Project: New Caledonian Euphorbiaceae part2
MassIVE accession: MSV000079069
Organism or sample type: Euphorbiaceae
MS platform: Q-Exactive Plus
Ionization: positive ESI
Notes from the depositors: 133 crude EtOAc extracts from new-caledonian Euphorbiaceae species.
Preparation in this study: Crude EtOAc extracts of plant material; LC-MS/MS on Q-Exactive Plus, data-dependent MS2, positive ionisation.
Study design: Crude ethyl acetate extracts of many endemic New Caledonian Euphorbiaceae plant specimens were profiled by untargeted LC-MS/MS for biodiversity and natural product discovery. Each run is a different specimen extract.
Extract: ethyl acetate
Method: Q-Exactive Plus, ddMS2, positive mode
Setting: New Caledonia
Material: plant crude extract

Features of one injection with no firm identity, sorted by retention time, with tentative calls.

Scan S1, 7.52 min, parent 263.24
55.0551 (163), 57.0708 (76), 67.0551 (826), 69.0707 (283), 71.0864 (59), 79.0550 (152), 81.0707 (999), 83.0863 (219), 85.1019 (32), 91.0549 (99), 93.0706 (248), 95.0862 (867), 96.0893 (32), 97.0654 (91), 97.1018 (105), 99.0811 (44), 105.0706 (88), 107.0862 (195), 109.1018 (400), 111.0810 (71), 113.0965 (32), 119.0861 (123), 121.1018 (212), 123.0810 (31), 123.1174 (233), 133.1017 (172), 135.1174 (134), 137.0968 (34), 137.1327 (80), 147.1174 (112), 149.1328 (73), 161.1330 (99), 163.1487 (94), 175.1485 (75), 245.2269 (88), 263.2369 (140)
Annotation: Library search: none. No confident formula.

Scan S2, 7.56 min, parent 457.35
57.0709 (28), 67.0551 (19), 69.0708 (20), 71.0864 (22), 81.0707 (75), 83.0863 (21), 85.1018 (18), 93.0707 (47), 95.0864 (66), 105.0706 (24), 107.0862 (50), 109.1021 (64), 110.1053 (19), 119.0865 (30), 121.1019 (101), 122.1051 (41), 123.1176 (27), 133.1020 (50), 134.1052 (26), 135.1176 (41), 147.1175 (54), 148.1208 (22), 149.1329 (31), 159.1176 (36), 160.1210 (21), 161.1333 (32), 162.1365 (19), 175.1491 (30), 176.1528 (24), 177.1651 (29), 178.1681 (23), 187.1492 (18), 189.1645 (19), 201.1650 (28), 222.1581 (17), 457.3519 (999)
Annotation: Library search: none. No confident formula. Low-mass fragments fit 161.1333 C12H17+, 159.1176 C12H15+, 149.1329 C11H17+, 147.1175 C11H15+, 123.1176 C9H15+, 121.1019 C9H13+, 107.0862 C8H11+, 105.0706 C8H9+, 85.1018 C6H13+.

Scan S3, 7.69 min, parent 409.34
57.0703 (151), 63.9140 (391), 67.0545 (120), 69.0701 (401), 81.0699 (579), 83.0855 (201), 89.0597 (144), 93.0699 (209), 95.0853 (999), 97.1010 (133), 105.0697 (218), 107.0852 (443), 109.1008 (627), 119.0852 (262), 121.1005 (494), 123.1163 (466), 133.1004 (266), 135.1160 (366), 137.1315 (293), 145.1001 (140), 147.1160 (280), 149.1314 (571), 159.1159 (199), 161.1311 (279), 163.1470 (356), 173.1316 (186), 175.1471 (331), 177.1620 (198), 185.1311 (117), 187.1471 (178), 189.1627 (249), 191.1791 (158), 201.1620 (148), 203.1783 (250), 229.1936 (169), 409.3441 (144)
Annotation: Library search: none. No confident formula. Low-mass fragments fit 107.0852 C8H11+, 105.0697 C8H9+, 97.1010 C7H13+, 95.0853 C7H11+, 93.0699 C7H9+, 89.0597 C4H9O2+, 83.0855 C6H11+, 81.0699 C6H9+, 69.0701 C5H9+, 67.0545 C5H7+, 57.0703 C4H9+.

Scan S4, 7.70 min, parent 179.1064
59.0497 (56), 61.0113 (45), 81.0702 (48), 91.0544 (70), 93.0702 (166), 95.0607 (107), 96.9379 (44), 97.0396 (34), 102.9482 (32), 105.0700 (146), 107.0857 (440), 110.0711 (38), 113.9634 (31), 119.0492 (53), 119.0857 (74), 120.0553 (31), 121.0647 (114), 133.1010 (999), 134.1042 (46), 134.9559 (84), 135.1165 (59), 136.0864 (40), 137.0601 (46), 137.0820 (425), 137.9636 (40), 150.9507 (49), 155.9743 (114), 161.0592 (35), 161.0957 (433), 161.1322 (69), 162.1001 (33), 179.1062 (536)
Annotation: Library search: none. No confident formula. Low-mass fragments fit 133.1010 C10H13+, 121.0647 C8H9O+, 119.0857 C9H11+, 107.0857 C8H11+, 105.0700 C8H9+, 93.0702 C7H9+, 91.0544 C7H7+, 59.0497 C3H7O+.

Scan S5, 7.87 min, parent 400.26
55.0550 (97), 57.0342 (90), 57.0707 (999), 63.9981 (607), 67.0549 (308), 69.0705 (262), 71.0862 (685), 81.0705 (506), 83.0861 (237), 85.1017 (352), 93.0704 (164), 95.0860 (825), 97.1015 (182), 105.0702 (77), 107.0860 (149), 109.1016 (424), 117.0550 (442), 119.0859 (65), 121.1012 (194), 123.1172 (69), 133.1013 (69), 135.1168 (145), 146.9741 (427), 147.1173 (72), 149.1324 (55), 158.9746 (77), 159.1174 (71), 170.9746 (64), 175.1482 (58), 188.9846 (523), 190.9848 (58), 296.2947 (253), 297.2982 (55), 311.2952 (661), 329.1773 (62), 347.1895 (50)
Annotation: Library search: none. No confident formula. Low-mass fragments fit 159.1174 C12H15+, 149.1324 C11H17+, 147.1173 C11H15+, 135.1168 C10H15+, 133.1013 C10H13+, 123.1172 C9H15+, 121.1012 C9H13+, 119.0859 C9H11+, 117.0550 C5H9O3+, 109.1016 C8H13+, 107.0860 C8H11+, 105.0702 C8H9+, 97.1015 C7H13+, 95.0860 C7H11+, 93.0704 C7H9+, 85.1017 C6H13+, 83.0861 C6H11+, 81.0705 C6H9+, 69.0705 C5H9+.

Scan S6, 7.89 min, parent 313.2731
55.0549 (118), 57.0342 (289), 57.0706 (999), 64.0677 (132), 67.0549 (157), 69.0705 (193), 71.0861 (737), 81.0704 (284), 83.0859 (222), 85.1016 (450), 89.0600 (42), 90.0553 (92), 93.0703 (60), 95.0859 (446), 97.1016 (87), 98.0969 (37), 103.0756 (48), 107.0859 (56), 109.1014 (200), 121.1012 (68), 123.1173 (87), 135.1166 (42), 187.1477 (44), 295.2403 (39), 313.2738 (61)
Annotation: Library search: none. No confident formula. Low-mass fragments fit 123.1173 C9H15+, 109.1014 C8H13+, 107.0859 C8H11+, 97.1016 C7H13+, 95.0859 C7H11+, 93.0703 C7H9+, 90.0553 C3H8NO2+, 85.1016 C6H13+, 83.0859 C6H11+, 81.0704 C6H9+, 71.0861 C5H11+, 69.0705 C5H9+.

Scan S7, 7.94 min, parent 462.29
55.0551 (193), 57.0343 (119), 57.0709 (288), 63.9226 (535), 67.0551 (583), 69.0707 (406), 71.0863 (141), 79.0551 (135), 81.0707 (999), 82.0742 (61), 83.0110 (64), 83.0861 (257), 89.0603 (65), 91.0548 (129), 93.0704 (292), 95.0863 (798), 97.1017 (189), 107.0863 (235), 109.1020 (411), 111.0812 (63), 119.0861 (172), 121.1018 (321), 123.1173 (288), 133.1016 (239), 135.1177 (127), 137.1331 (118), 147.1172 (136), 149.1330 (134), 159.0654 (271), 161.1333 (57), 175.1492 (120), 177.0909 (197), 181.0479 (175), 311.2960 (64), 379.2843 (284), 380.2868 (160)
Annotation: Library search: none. No confident formula. Low-mass fragments fit 161.1333 C12H17+, 159.0654 C7H11O4+, 149.1330 C11H17+, 147.1172 C11H15+, 137.1331 C10H17+, 133.1016 C10H13+, 123.1173 C9H15+, 121.1018 C9H13+, 119.0861 C9H11+, 97.1017 C7H13+, 93.0704 C7H9+, 91.0548 C7H7+, 89.0603 C4H9O2+, 83.0861 C6H11+.

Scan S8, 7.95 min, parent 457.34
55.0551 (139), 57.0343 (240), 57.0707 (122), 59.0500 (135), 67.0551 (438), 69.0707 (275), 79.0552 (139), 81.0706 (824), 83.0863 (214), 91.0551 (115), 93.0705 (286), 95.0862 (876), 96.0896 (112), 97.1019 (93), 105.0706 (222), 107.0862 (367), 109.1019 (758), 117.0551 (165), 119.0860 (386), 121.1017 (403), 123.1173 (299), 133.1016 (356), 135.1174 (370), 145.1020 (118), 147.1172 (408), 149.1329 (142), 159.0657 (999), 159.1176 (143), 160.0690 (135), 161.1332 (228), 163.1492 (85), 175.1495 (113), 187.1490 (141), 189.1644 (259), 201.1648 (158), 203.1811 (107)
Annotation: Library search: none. No confident formula. Low-mass fragments fit 161.1332 C12H17+, 159.1176 C12H15+, 159.0657 C7H11O4+, 149.1329 C11H17+, 147.1172 C11H15+, 145.1020 C11H13+, 135.1174 C10H15+, 133.1016 C10H13+, 123.1173 C9H15+, 121.1017 C9H13+, 119.0860 C9H11+, 117.0551 C5H9O3+, 109.1019 C8H13+, 107.0862 C8H11+, 95.0862 C7H11+, 93.0705 C7H9+.

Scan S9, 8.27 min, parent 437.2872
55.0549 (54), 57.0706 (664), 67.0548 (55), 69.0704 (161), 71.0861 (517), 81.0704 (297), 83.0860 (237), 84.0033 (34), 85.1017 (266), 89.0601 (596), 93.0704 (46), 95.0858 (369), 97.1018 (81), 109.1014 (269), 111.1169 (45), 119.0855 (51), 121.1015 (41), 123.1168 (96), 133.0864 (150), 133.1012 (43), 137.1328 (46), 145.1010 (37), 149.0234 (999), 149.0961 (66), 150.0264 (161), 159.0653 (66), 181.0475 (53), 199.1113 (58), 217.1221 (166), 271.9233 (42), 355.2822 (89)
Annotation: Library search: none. No confident formula. Low-mass fragments fit 159.0653 C7H11O4+, 149.0961 C10H13O+, 133.0864 C6H13O3+, 123.1168 C9H15+, 119.0855 C9H11+, 109.1014 C8H13+, 97.1018 C7H13+, 95.0858 C7H11+, 89.0601 C4H9O2+, 85.1017 C6H13+, 83.0860 C6H11+, 81.0704 C6H9+, 71.0861 C5H11+, 69.0704 C5H9+, 67.0548 C5H7+. Commonly read as 89.0601 (polyethylene glycol unit), though other structures fit.

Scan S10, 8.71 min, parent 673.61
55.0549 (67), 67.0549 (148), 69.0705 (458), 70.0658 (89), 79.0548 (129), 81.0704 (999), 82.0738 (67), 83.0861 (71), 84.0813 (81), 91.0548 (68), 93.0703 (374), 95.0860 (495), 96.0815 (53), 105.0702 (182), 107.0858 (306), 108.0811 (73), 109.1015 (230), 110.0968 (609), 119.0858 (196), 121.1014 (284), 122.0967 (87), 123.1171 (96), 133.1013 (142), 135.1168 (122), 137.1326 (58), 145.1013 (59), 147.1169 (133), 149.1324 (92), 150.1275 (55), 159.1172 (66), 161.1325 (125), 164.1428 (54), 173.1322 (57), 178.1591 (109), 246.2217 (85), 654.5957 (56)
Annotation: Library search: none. No confident formula. Low-mass fragments fit 161.1325 C12H17+, 159.1172 C12H15+, 150.1275 C10H16N+, 149.1324 C11H17+, 147.1169 C11H15+, 145.1013 C11H13+, 137.1326 C10H17+, 135.1168 C10H15+, 133.1013 C10H13+, 123.1171 C9H15+, 122.0967 C8H12N+, 121.1014 C9H13+, 119.0858 C9H11+, 110.0968 C7H12N+, 109.1015 C8H13+, 108.0811 C7H10N+, 107.0858 C8H11+, 105.0702 C8H9+, 96.0815 C6H10N+, 95.0860 C7H11+, 93.0703 C7H9+, 91.0548 C7H7+, 84.0813 C5H10N+, 83.0861 C6H11+, 81.0704 C6H9+, 79.0548 C6H7+.

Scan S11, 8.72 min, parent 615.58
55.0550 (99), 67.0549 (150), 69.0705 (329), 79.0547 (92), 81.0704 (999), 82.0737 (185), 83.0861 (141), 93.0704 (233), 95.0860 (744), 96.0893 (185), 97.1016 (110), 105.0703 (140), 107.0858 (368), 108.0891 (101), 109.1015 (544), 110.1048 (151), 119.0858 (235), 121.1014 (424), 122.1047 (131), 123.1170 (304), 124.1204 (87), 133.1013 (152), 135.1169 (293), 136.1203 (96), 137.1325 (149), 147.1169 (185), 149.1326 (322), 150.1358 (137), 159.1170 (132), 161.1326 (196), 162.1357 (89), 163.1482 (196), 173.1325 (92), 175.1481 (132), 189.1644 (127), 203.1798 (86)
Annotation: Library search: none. No confident formula. Low-mass fragments fit 173.1325 C13H17+, 163.1482 C12H19+, 161.1326 C12H17+, 159.1170 C12H15+, 149.1326 C11H17+, 147.1169 C11H15+, 137.1325 C10H17+, 135.1169 C10H15+, 133.1013 C10H13+, 123.1170 C9H15+, 121.1014 C9H13+, 119.0858 C9H11+, 109.1015 C8H13+, 107.0858 C8H11+, 105.0703 C8H9+, 97.1016 C7H13+, 95.0860 C7H11+, 93.0704 C7H9+, 83.0861 C6H11+, 81.0704 C6H9+, 79.0547 C6H7+.

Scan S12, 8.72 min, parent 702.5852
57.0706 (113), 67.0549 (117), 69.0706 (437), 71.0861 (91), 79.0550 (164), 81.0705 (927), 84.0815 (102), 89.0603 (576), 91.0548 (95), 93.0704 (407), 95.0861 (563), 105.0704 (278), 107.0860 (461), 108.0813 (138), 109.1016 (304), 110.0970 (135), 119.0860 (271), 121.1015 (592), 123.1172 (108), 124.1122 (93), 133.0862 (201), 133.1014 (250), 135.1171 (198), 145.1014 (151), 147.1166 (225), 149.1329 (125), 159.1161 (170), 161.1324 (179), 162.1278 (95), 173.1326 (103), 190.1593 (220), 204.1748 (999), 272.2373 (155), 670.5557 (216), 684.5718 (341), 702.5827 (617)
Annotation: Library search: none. No confident formula. Low-mass fragments fit 173.1326 C13H17+, 162.1278 C11H16N+, 161.1324 C12H17+, 149.1329 C11H17+, 145.1014 C11H13+, 135.1171 C10H15+, 133.1014 C10H13+, 133.0862 C6H13O3+, 124.1122 C8H14N+, 123.1172 C9H15+, 121.1015 C9H13+, 119.0860 C9H11+, 110.0970 C7H12N+, 109.1016 C8H13+, 108.0813 C7H10N+, 107.0860 C8H11+, 105.0704 C8H9+, 95.0861 C7H11+, 93.0704 C7H9+, 91.0548 C7H7+, 89.0603 C4H9O2+, 81.0705 C6H9+, 71.0861 C5H11+. Commonly read as 133.0862 (polyethylene glycol unit), 89.0603 (polyethylene glycol unit), though other structures fit.

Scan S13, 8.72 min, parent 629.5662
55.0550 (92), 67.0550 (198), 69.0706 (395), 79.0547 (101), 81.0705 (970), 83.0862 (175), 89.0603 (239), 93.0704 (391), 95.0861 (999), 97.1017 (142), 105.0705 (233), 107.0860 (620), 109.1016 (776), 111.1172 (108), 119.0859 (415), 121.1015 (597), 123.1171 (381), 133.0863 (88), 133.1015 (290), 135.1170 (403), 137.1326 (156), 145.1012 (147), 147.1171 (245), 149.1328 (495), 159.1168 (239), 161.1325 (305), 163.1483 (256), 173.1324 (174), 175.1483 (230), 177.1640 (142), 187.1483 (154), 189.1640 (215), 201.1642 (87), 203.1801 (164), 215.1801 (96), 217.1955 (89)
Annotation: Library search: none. No confident formula. Low-mass fragments fit 173.1324 C13H17+, 163.1483 C12H19+, 161.1325 C12H17+, 159.1168 C12H15+, 149.1328 C11H17+, 147.1171 C11H15+, 145.1012 C11H13+, 137.1326 C10H17+, 135.1170 C10H15+, 133.1015 C10H13+, 133.0863 C6H13O3+, 123.1171 C9H15+, 121.1015 C9H13+, 119.0859 C9H11+, 111.1172 C8H15+, 109.1016 C8H13+, 107.0860 C8H11+, 105.0705 C8H9+, 97.1017 C7H13+, 95.0861 C7H11+, 93.0704 C7H9+, 89.0603 C4H9O2+, 83.0862 C6H11+, 81.0705 C6H9+, 79.0547 C6H7+. Commonly read as 89.0603 (polyethylene glycol unit), though other structures fit.

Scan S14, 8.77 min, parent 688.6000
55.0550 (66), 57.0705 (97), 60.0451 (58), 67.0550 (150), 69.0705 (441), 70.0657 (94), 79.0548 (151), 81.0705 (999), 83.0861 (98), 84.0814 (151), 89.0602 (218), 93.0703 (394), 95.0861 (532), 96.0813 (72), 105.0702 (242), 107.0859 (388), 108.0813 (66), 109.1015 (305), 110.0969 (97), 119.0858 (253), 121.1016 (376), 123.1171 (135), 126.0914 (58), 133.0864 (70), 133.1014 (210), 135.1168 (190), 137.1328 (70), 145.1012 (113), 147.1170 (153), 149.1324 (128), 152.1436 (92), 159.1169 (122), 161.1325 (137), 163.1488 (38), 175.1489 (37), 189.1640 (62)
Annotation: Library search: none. No confident formula. Low-mass fragments fit 161.1325 C12H17+, 159.1169 C12H15+, 152.1436 C10H18N+, 149.1324 C11H17+, 147.1170 C11H15+, 145.1012 C11H13+, 137.1328 C10H17+, 135.1168 C10H15+, 133.1014 C10H13+, 133.0864 C6H13O3+, 126.0914 C7H12NO+, 123.1171 C9H15+, 121.1016 C9H13+, 119.0858 C9H11+, 110.0969 C7H12N+, 109.1015 C8H13+, 108.0813 C7H10N+, 107.0859 C8H11+, 105.0702 C8H9+, 96.0813 C6H10N+, 95.0861 C7H11+, 93.0703 C7H9+, 89.0602 C4H9O2+, 84.0814 C5H10N+, 83.0861 C6H11+, 81.0705 C6H9+, 79.0548 C6H7+, 70.0657 C4H8N+, 69.0705 C5H9+. Commonly read as 89.0602 (polyethylene glycol unit), 84.0814 (lysine or pipecolate immonium), though other structures fit.

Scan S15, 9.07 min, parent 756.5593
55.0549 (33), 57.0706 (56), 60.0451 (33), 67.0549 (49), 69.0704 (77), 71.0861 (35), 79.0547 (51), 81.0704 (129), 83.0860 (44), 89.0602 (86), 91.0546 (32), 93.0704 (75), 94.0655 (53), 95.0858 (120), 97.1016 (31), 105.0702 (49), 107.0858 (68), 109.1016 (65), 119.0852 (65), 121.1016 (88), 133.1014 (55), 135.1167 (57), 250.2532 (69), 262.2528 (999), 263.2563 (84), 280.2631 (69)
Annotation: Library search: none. No confident formula. Low-mass fragments fit 135.1167 C10H15+, 133.1014 C10H13+, 121.1016 C9H13+, 109.1016 C8H13+, 107.0858 C8H11+, 95.0858 C7H11+, 94.0655 C6H8N+, 93.0704 C7H9+, 89.0602 C4H9O2+, 81.0704 C6H9+, 79.0547 C6H7+, 69.0704 C5H9+.

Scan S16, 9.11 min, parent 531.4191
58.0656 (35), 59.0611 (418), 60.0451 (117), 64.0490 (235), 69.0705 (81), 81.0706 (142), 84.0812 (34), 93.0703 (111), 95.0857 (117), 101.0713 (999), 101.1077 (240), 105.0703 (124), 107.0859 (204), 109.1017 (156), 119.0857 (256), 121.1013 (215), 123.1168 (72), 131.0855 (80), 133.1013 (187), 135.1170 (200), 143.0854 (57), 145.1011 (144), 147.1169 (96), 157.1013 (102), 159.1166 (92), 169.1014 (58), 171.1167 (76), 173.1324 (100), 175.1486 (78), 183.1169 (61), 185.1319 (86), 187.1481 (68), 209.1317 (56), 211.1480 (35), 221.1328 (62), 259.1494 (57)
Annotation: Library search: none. No confident formula. Low-mass fragments fit 173.1324 C13H17+, 171.1167 C13H15+, 169.1014 C13H13+, 157.1013 C12H13+, 147.1169 C11H15+, 145.1011 C11H13+, 143.0854 C11H11+, 135.1170 C10H15+, 133.1013 C10H13+, 131.0855 C10H11+, 123.1168 C9H15+, 121.1013 C9H13+, 119.0857 C9H11+, 109.1017 C8H13+, 107.0859 C8H11+, 105.0703 C8H9+, 101.1077 C5H13N2+, 101.0713 C4H9N2O+, 95.0857 C7H11+, 93.0703 C7H9+, 69.0705 C5H9+.
